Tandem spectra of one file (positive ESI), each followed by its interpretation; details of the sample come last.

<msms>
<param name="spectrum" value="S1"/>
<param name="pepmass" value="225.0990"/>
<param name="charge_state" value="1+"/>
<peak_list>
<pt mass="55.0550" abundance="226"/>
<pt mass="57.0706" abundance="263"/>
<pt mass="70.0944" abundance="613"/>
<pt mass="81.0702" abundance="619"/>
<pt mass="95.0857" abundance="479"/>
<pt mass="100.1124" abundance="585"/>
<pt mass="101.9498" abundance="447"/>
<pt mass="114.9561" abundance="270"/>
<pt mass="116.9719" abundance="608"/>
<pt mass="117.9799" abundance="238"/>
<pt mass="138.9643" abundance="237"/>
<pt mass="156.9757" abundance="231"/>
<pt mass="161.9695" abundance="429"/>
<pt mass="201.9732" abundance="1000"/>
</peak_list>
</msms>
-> Not annotated. It comes off at 5.5 min.

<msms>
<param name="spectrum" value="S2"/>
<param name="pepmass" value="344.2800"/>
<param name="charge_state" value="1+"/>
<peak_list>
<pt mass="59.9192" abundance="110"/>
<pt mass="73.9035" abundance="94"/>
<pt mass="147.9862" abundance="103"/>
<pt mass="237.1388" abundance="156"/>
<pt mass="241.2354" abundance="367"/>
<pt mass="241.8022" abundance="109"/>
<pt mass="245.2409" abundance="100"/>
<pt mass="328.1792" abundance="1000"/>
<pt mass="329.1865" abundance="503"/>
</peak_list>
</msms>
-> The ion is C19H38NO4+. A better scan would help confirm this. It comes off at 5.5 min.

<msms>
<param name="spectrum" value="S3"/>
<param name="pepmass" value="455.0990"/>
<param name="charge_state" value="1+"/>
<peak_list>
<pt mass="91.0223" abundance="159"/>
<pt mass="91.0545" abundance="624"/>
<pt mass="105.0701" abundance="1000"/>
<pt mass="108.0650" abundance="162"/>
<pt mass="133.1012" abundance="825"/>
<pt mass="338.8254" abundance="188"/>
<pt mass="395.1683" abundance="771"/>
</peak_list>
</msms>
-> Unknown. It comes off at 5.5 min.

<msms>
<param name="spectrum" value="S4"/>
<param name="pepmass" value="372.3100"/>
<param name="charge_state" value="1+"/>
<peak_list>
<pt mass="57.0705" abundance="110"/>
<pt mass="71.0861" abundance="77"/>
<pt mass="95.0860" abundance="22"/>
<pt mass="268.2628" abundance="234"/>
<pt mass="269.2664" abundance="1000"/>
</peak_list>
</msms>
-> Best ion formula, uncertain: C21H42NO4+. A better scan would help confirm this. It comes off at 5.9 min.

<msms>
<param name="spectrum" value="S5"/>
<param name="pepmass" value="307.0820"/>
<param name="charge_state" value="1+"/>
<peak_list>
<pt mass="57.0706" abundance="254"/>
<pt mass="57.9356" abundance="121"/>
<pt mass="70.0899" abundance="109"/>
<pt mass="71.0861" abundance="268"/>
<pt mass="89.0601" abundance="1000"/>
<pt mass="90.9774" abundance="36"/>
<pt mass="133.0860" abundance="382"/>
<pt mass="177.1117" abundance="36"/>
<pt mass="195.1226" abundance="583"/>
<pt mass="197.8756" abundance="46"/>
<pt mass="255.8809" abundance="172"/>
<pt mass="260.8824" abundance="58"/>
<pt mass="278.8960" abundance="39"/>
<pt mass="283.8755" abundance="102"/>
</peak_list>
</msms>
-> No confident match or formula. It comes off at 5.9 min.

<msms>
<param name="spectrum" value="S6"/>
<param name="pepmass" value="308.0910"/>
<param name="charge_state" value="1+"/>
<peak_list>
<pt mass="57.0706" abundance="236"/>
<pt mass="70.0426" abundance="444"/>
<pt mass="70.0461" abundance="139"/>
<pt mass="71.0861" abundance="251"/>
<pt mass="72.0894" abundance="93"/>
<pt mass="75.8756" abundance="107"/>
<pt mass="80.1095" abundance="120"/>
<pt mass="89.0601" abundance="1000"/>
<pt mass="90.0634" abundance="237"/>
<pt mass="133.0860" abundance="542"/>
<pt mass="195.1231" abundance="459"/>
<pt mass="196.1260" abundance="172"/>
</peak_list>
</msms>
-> Best ion formula, uncertain: C16H15NNaO4+. This ion alone may not settle the call. It comes off at 5.9 min.

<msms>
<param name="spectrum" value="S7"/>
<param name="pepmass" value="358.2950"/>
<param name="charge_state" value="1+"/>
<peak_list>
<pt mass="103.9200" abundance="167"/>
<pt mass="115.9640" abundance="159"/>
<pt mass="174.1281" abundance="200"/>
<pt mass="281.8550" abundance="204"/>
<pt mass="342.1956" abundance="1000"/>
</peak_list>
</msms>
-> Best ion formula, uncertain: C20H40NO4+. A better scan would help confirm this. It comes off at 6.0 min.

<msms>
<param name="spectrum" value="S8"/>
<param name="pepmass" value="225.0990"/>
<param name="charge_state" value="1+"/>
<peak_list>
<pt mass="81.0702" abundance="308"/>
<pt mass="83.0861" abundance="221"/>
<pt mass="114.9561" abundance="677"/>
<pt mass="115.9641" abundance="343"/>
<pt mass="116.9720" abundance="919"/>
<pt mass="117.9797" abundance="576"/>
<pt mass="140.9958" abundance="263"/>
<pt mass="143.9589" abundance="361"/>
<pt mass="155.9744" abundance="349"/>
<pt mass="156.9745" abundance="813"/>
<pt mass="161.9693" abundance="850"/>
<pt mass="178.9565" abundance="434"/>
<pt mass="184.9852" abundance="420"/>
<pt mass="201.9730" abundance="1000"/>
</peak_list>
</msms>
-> Reads as inorganic or metal-containing ion. A better scan would help confirm this. Confidence 0.78. It comes off at 6.4 min.

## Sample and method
Mass spectrometer: Q Exactive
Study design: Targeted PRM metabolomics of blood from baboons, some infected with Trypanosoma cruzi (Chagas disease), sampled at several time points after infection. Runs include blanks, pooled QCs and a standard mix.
Run type: blank
Method: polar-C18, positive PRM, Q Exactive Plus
Title: Massive UTEP BB Pos PRM 04192019
MassIVE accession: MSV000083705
